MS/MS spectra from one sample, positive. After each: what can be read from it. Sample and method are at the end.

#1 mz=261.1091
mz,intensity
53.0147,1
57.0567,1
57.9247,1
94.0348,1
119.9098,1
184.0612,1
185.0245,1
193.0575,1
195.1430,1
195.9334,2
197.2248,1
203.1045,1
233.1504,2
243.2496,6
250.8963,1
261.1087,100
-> Ion formula probably C13H18NaO4+. A better scan would help confirm this. Retention 399 s.

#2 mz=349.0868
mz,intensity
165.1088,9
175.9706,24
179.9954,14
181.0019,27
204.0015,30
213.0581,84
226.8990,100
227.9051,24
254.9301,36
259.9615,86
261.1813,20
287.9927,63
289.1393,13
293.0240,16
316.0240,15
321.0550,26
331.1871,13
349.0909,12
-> Mass differences fit C2H4 to 321.0550, C4H8 to 293.0240. Formula: undetermined. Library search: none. Retention 400 s.

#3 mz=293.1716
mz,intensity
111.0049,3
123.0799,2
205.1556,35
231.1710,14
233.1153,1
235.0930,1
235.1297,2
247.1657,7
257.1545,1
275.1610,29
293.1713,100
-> Ion C15H26NaO4+, likely [M+Na]+ of C15H26O4; structure open. Retention 403 s.
Peak formulas, by exact mass: m/z 111.0049 C3H4NaO3+; m/z 123.0799 C8H11O+; m/z 205.1556 C12H22NaO+ loss of C3H4O3; m/z 231.1710 C14H24NaO+ loss of CH2O3; m/z 235.1297 C12H20NaO3+ loss of C3H6O; m/z 247.1657 C14H24NaO2+ loss of CH2O2; m/z 275.1610 C15H24NaO3+ loss of H2O; m/z 293.1713 C15H26NaO4+ (precursor)

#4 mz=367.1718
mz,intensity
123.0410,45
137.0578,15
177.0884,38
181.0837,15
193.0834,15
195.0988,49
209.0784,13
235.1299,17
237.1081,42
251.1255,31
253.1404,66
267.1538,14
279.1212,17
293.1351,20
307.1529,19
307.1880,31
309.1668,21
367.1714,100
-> Ion formula probably C17H28NaO7+. This ion alone may not settle the call. Retention 403 s.
Peak formulas, by exact mass: m/z 123.0410 C5H8NaO2+; m/z 177.0884 C9H14NaO2+; m/z 181.0837 C8H14NaO3+; m/z 193.0834 C9H14NaO3+; m/z 195.0988 C9H16NaO3+; m/z 209.0784 C9H14NaO4+; m/z 235.1299 C12H20NaO3+; m/z 237.1081 C11H18NaO4+; m/z 253.1404 C12H22NaO4+; m/z 279.1212 C15H19O5+ loss of C2H9NaO2; m/z 293.1351 C14H22NaO5+ loss of C3H6O2; m/z 307.1529 C17H23O5+ loss of H5NaO2; m/z 309.1668 C15H26NaO5+ loss of C2H2O2; m/z 367.1714 C17H28NaO7+ (precursor)

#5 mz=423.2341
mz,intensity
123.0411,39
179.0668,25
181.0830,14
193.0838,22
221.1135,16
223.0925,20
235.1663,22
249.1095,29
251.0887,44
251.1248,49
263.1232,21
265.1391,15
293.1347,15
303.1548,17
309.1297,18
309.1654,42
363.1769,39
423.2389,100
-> Formula: undetermined. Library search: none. Retention 409 s.

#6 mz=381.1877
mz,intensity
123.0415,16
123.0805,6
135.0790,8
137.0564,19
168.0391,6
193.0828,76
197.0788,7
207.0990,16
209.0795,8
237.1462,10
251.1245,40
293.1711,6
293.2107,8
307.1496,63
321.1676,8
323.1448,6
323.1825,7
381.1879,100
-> Ion C18H30NaO7+, likely [M+Na]+ of C18H30O7; structure open. Retention 413 s.
Peak formulas, by exact mass: m/z 123.0415 C5H8NaO2+; m/z 123.0805 C8H11O+; m/z 135.0790 C9H11O+; m/z 137.0564 C6H10NaO2+; m/z 193.0828 C9H14NaO3+; m/z 207.0990 C10H16NaO3+; m/z 209.0795 C11H13O4+; m/z 251.1245 C12H20NaO4+; m/z 293.1711 C15H26NaO4+ loss of C3H4O3; m/z 307.1496 C15H24NaO5+ loss of C3H6O2; m/z 321.1676 C18H25O5+ loss of H5NaO2; m/z 323.1448 C15H24NaO6+ loss of C3H6O; m/z 323.1825 C16H28NaO5+ loss of C2H2O2; m/z 381.1879 C18H30NaO7+ (precursor)

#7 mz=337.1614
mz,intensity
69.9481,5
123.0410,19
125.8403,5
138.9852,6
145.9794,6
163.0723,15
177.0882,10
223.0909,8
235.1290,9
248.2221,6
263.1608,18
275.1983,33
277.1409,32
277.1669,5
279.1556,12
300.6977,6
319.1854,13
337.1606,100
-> Ion formula probably C16H26NaO6+. The call may need more than this one scan. Retention 423 s.
Peak formulas, by exact mass: m/z 123.0410 C5H8NaO2+; m/z 163.0723 C8H12NaO2+; m/z 177.0882 C9H14NaO2+; m/z 235.1290 C12H20NaO3+; m/z 263.1608 C14H24NaO3+ loss of C2H2O3; m/z 277.1409 C14H22NaO4+ loss of C2H4O2; m/z 279.1556 C14H24NaO4+ loss of C2H2O2; m/z 337.1606 C16H26NaO6+ (precursor)

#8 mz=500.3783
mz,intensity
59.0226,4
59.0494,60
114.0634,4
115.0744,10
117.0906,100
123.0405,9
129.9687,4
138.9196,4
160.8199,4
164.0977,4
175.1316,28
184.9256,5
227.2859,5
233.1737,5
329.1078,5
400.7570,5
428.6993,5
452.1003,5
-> Tentatively PPG (8), CC(O)COC(C)COC(C)COC(C)COC(C)COC(C)COC(C)COC(C)CO or a related isomer (C24H50O9, [M+NH4]+). A better scan would help confirm this. Retention 430 s.
Structure candidates for C24H50O9 [M+NH4]+, most likely first: PPG (8), CC(O)COC(C)COC(C)COC(C)COC(C)COC(C)COC(C)COC(C)CO (0.17); CC(O)COC(C)COC(C)COC(C)COCC(C)OCC(C)OCC(C)OCC(C)O (0.03); other (0.80)
Peak formulas, by exact mass: m/z 59.0494 C3H7O+; m/z 115.0744 C6H11O2+; m/z 117.0906 C6H13O2+; m/z 175.1316 C9H19O3+; m/z 233.1737 C12H25O4+

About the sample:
Mass spectrometer: LTQ Orbitrap Elite
Material: sea spray aerosol on filter
Run type: standard
Data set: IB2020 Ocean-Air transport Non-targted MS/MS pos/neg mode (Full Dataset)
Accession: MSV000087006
